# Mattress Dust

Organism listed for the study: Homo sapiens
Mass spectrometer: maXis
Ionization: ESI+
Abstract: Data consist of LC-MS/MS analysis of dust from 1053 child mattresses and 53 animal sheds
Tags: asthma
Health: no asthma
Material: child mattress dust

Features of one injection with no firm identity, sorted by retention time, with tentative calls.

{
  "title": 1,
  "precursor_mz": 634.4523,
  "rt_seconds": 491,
  "data": [[291.2317,100,"C19H31O2+"],[247.2065,82,"C17H27O+"],[133.0868,61,"C6H13O3+"],[177.1114,48,"C8H17O4+"],[634.4500,31,"C33H64NO10+ precursor"],[617.4275,26,"C33H61O10+ (loss of NH3)"],[165.0909,24,"C10H13O2+"],[292.2318,24],[121.0653,22,"C8H9O+"],[147.0809,18,"C10H11O+"],[209.1173,18,"C12H17O3+"],[221.1392,14,"C10H21O5+"],[248.2081,13],[491.2834,13,"C24H43O10+"]]
}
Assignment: Tentatively Nonoxynol-9, CCCCCCCCCc1ccc(OCCOCCOCCOCCOCCOCCOCCOCCOCCO)cc1 (C33H60O10, [M+NH4]+).
Candidates for C33H60O10 [M+NH4]+, with the chance of each: Nonoxynol-9, CCCCCCCCCc1ccc(OCCOCCOCCOCCOCCOCCOCCOCCOCCO)cc1: 0.53; CCC(C)CCC(CC)c1ccc(OCCOCCOCCOCCOCCOCCOCCOCCOCCO)cc1: 0.07; CCC(C)CC(C)(CC)c1ccc(OCCOCCOCCOCCOCCOCCOCCOCCOCCO)cc1: 0.06; CCCCCCC(C)(C)c1ccc(OCCOCCOCCOCCOCCOCCOCCOCCOCCO)cc1: 0.05; other: 0.29

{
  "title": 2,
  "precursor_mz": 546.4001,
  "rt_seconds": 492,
  "data": [[247.2068,100,"C17H27O+"],[291.2320,77,"C19H31O2+"],[133.0869,48],[121.0653,41,"C8H9O+"],[165.0919,35,"C10H13O2+"],[177.1122,35],[403.2317,33,"C20H35O8+"],[248.2064,27],[147.0807,17,"C10H11O+"],[529.3713,17,"C29H53O8+ (loss of NH3)"],[209.1184,14,"C12H17O3+"],[335.2573,11],[359.2056,10,"C18H31O7+"],[315.1825,10,"C16H27O6+"]]
}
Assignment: [M+NH4]+ of C29H52O8; a weak lead is CCCCCCCCCc1ccc(OCCOCCOCCOCCOCCOCCOCCO)cc1 or something close to it.
Candidates for C29H52O8 [M+NH4]+, with the chance of each: CCCCCCCCCc1ccc(OCCOCCOCCOCCOCCOCCOCCO)cc1: 0.21; CCCCCCC(C)(C)c1ccc(OCCOCCOCCOCCOCCOCCOCCO)cc1: 0.17; other: 0.62

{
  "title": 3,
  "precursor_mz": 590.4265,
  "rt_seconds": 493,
  "data": [[291.2312,100,"C19H31O2+"],[247.2058,93,"C17H27O+"],[133.0868,53],[165.0910,51,"C10H13O2+"],[121.0640,47,"C8H9O+"],[177.1121,38],[292.2359,35],[248.2075,26],[147.0818,23,"C10H11O+"],[573.4017,22,"C31H57O9+ (loss of NH3)"],[447.2574,18,"C22H39O9+"],[209.1174,17,"C12H17O3+"],[574.3994,16,"C30H56NO9+ (loss of CH4)"],[149.0957,16,"C10H13O+"]]
}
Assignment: [M+NH4]+ of C31H56O9; a weak lead is CCCCCCCCCc1ccc(OCCOCCOCCOCCOCCOCCOCCOCCO)cc1 or something close to it. Class: Benzene and substituted derivatives.
Candidates for C31H56O9 [M+NH4]+, with the chance of each: CCCCCCC(C)(C)c1ccc(OCCOCCOCCOCCOCCOCCOCCOCCO)cc1: 0.19; CCCCCCCCCc1ccc(OCCOCCOCCOCCOCCOCCOCCOCCO)cc1: 0.19; other: 0.62

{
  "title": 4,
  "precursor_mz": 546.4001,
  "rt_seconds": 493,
  "data": [[247.2056,100,"C17H27O+"],[291.2321,76,"C19H31O2+"],[133.0862,59],[165.0912,42,"C10H13O2+"],[121.0648,36,"C8H9O+"],[403.2340,35,"C20H35O8+"],[177.1123,30],[147.0803,27,"C10H11O+"],[529.3731,22,"C29H53O8+ (loss of NH3)"],[209.1174,19,"C12H17O3+"],[292.2359,15],[335.2552,13],[248.2090,13],[163.1115,10,"C11H15O+"]]
}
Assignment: [M+NH4]+ of C29H52O8; a weak lead is CCCCCCCCCc1ccc(OCCOCCOCCOCCOCCOCCOCCO)cc1 or something close to it.
Candidates for C29H52O8 [M+NH4]+, with the chance of each: CCCCCCCCCc1ccc(OCCOCCOCCOCCOCCOCCOCCO)cc1: 0.21; CCCCCCC(C)(C)c1ccc(OCCOCCOCCOCCOCCOCCOCCO)cc1: 0.17; other: 0.62

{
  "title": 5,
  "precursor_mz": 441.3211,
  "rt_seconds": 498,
  "data": [[309.2790,100,"C20H37O2+"],[310.2831,22],[247.2040,12,"C17H27O+"],[121.0660,8,"C8H9O+"],[165.0907,7,"C10H13O2+"],[291.2334,5,"C19H31O2+"],[147.0805,5,"C10H11O+"]]
}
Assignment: Tentative composition C25H45O6+. This scan alone may not settle the call.
Candidates for C25H44O6 [M+H]+, with the chance of each: CCCCCCCCCc1ccc(OCCOCCOCCOCCOCCO)cc1: 0.34; other: 0.66

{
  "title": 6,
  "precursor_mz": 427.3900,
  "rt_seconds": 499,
  "data": [[311.2958,100,"C20H39O2+"],[324.3271,66,"C21H42NO+"],[325.3302,13]]
}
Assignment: [M+H]+ of C25H50N2O3; a weak lead is carboxymethyl-dimethyl-[3-(octadecanoylamino)propyl]azanium, CCCCCCCCCCCCCCCCCC(=O)NCCC[N+](C)(C)CC(=O)[O-] or something close to it.
Candidates for C25H50N2O3 [M+H]+, with the chance of each: carboxymethyl-dimethyl-[3-(octadecanoylamino)propyl]azanium, CCCCCCCCCCCCCCCCCC(=O)NCCC[N+](C)(C)CC(=O)[O-]: 0.53; other: 0.47

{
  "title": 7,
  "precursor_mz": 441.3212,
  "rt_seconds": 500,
  "data": [[309.2793,100,"C20H37O2+"],[310.2828,19],[247.2047,5,"C17H27O+"],[133.0869,5]]
}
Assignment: Tentative composition C25H45O6+. This scan alone may not settle the call.
Candidates for C25H44O6 [M+H]+, with the chance of each: CCCCCCCCCc1ccc(OCCOCCOCCOCCOCCO)cc1: 0.34; other: 0.66

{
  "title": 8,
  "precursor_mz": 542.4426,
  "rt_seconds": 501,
  "data": [[283.2640,100,"C18H35O2+"],[215.1287,91,"C11H19O4+"],[542.4402,25,"C31H60NO6+ precursor"],[284.2671,17],[216.1316,11]]
}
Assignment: Tentative composition C31H60NO6+.
Candidates for C31H60NO6 [M]+, with the chance of each: CCCCCCCCCCCCCCCC(=O)OCC[N+](C)(C)CCOC(=O)CCCCCCCC(=O)O (in silico): 0.15; other: 0.85
